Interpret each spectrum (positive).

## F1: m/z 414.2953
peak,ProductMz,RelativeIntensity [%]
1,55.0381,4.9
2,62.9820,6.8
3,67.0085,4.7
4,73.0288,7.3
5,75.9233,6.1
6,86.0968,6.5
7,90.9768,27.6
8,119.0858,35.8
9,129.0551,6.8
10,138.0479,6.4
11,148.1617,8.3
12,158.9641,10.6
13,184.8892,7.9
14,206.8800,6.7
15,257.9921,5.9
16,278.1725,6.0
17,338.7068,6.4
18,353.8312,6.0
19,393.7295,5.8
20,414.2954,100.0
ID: Low-mass fragments fit 129.0551 C6H9O3+, 119.0858 C9H11+, 86.0968 C5H12N+, 73.0288 C3H5O2+. Commonly read as 86.0968 (leucine or isoleucine immonium), though other structures fit. No formula scored well. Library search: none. Retention time: 412 s.

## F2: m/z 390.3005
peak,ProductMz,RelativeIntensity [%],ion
1,57.0704,10.8,C4H9+
2,71.0858,13.5,C5H11+
3,81.0701,2.5,
4,120.0810,82.9,C8H10N+
5,121.0844,6.4,
6,149.0236,100.0,C8H5O3+
7,150.0269,4.9,
8,166.0865,69.3,C9H12NO2+
9,167.0340,8.4,
10,167.0898,8.1,
ID: Likely Phe-C15:0, CCCCCCCCCCCCCCC(=O)NC(Cc1ccccc1)C(=O)O or a close isomer (C24H39NO3, [M+H]+). Likely class: Carboxylic acids and derivatives. Retention time: 393 s.
Possible structures for C24H39NO3 [M+H]+ (probability): 0.29 Phe-C15:0, CCCCCCCCCCCCCCC(=O)NC(Cc1ccccc1)C(=O)O; 0.71 other

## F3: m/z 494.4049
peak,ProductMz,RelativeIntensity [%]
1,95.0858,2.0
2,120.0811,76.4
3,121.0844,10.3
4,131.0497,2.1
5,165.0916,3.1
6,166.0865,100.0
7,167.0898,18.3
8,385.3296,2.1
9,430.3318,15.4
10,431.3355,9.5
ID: Ion formula probably C29H53N2O4+. Likely class: Carboxylic acids and derivatives. What was isolated is the M+1 isotope of that ion. Retention time: 360 s.

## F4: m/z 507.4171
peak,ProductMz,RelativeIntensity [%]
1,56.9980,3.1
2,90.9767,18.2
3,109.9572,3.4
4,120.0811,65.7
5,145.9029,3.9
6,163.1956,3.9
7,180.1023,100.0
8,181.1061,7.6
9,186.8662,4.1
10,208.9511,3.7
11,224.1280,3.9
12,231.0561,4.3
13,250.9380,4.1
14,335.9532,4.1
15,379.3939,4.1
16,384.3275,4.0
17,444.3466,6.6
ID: Low-mass fragments fit 120.0811 C8H10N+. Commonly read as 120.0811 (phenylalanine immonium), though other structures fit. Formula candidates: C30H55N2O4+ (score 0.33, explains 52%). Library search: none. Retention time: 388 s.

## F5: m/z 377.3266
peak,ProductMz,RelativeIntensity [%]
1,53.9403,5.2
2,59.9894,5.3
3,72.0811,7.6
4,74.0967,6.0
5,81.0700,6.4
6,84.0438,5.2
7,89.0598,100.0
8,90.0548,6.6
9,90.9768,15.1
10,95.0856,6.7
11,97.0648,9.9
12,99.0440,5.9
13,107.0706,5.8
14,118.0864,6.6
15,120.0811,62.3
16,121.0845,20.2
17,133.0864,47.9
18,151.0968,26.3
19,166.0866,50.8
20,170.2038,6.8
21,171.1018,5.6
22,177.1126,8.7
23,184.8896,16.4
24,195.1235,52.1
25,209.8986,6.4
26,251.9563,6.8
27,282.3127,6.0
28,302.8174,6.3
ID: Low-mass fragments fit 171.1018 C9H15O3+, 166.0866 C9H12NO2+, 151.0968 C6H15O4+, 133.0864 C6H13O3+, 120.0811 C8H10N+, 118.0864 C5H12NO2+, 107.0706 C4H11O3+, 99.0440 C5H7O2+, 97.0648 C6H9O+, 95.0856 C7H11+, 90.0548 C3H8NO2+, 89.0598 C4H9O2+, 81.0700 C6H9+, 74.0967 C4H12N+, 72.0811 C4H10N+. Commonly read as 133.0864 (polyethylene glycol unit), 120.0811 (phenylalanine immonium), 89.0598 (polyethylene glycol unit), though other structures fit. No formula scored well. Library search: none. Retention time: 378 s.

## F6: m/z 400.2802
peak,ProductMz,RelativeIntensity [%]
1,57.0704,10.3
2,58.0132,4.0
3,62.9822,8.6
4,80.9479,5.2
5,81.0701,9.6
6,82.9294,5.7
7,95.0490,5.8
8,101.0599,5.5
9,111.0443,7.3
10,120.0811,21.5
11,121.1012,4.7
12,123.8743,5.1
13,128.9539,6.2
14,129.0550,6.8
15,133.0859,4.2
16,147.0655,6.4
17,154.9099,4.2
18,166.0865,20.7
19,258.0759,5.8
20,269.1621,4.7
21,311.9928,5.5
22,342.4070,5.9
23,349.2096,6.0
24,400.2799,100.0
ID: Low-mass fragments fit 147.0655 C6H11O4+, 133.0859 C6H13O3+, 129.0550 C6H9O3+, 121.1012 C9H13+, 120.0811 C8H10N+, 111.0443 C6H7O2+, 101.0599 C5H9O2+, 95.0490 C6H7O+, 81.0701 C6H9+, 57.0704 C4H9+. Commonly read as 133.0859 (polyethylene glycol unit), 120.0811 (phenylalanine immonium), though other structures fit. No formula scored well. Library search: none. Retention time: 395 s.

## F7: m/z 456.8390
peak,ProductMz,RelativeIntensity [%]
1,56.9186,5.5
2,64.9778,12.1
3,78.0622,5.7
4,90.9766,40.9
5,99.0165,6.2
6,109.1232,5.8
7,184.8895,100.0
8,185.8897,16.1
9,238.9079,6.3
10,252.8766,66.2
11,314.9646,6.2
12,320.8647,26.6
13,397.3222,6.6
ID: Reads as inorganic or metal-containing ion. Retention time: 497 s.

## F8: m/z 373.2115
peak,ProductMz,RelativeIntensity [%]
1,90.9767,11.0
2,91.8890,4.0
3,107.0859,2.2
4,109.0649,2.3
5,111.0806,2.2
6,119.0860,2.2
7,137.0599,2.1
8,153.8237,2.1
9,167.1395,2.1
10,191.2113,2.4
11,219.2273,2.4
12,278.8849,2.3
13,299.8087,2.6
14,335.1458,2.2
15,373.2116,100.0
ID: Low-mass fragments fit 119.0860 C9H11+, 111.0806 C7H11O+, 109.0649 C7H9O+, 107.0859 C8H11+. No formula scored well. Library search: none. Retention time: 392 s.

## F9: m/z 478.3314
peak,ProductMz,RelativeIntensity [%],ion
1,55.0549,4.3,C4H7+
2,91.8896,9.4,
3,93.0701,8.0,C7H9+
4,95.0858,4.3,C7H11+
5,105.0702,8.6,C8H9+
6,119.0859,4.8,C9H11+
7,120.0811,100.0,C8H10N+
8,121.0847,9.4,
9,131.0865,5.6,C10H11+
10,133.1018,7.7,C10H13+
11,145.1017,4.9,C11H13+
12,166.0865,44.9,C9H12NO2+
13,210.8363,4.0,
14,266.2151,5.1,
15,360.0565,5.3,
16,365.9708,4.5,
17,384.9247,4.8,
18,431.1668,5.6,
19,438.2970,12.1,
20,448.7166,5.1,
ID: A weak lead: FA 22:5 amide of phenylalanine, C31H43NO3, [M+H]+. Retention time: 399 s.

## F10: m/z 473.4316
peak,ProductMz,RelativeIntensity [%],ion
1,72.0811,5.8,C4H10N+
2,81.0701,2.9,
3,86.0966,72.6,C5H12N+
4,87.1000,3.7,
5,91.8893,6.3,
6,92.8861,3.0,
7,95.0857,4.8,C7H11+
8,111.9940,3.1,
9,118.0864,3.6,
10,123.0807,3.8,
11,146.1179,100.0,C7H16NO2+
12,147.1215,6.9,
13,186.7996,3.2,
14,350.3425,11.5,
15,351.7092,4.2,
16,410.3639,28.5,C25H48NO3+ (C2H9NO lost)
17,411.3659,7.0,
ID: Ion formula probably C27H57N2O4+. Retention time: 389 s.

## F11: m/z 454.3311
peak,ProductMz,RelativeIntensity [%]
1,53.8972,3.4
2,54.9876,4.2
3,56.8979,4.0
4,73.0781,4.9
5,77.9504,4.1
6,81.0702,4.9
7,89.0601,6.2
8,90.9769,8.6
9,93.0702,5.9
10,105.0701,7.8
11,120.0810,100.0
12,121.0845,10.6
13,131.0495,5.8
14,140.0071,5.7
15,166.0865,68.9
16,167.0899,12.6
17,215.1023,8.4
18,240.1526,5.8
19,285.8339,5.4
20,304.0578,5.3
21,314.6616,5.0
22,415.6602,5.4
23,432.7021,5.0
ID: Low-mass fragments fit 120.0810 C8H10N+, 105.0701 C8H9+, 93.0702 C7H9+, 89.0601 C4H9O2+. Commonly read as 120.0810 (phenylalanine immonium), though other structures fit. Formula candidates: C29H44NO3+ (score 0.29, explains 48%). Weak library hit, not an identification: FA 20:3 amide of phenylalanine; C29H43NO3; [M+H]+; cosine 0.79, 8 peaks. Retention time: 406 s.

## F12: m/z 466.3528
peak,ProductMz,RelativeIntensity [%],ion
1,58.0240,4.1,
2,63.0022,4.4,
3,66.0609,4.3,
4,89.0599,47.6,
5,95.0856,9.5,C7H11+
6,105.0700,4.9,C8H9+
7,123.0808,4.6,C8H11O+
8,133.0862,26.7,
9,136.0379,3.9,
10,147.1173,5.6,C11H15+
11,149.1329,7.1,C11H17+
12,154.9384,5.0,
13,155.0480,4.2,
14,161.1327,4.5,C12H17+
15,165.0909,5.5,C10H13O2+
16,177.1124,13.0,
17,195.1386,7.2,C12H19O2+
18,203.1792,5.3,C15H23+
19,215.1801,10.3,C16H23+
20,221.1545,5.1,C14H21O2+
21,261.1853,4.5,C17H25O2+
22,267.3059,4.7,C19H39+ (C8H9NO5 lost)
23,283.1753,27.6,
24,339.2690,17.1,C24H35O+ (C3H13NO4 lost)
25,357.2789,100.0,C24H37O2+ (C3H11NO3 lost)
26,358.2827,22.0,
27,361.3173,4.9,
28,440.3011,5.8,
ID: Ion formula probably C27H48NO5+. Retention time: 360 s.

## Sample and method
Organism: Homo sapiens
Acquired on: Q Exactive
Study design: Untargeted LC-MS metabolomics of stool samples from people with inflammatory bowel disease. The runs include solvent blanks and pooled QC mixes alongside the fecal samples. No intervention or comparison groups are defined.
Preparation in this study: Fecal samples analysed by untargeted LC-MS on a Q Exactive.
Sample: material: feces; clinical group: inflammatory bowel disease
Project: IBD Stool Samples Metabolomics
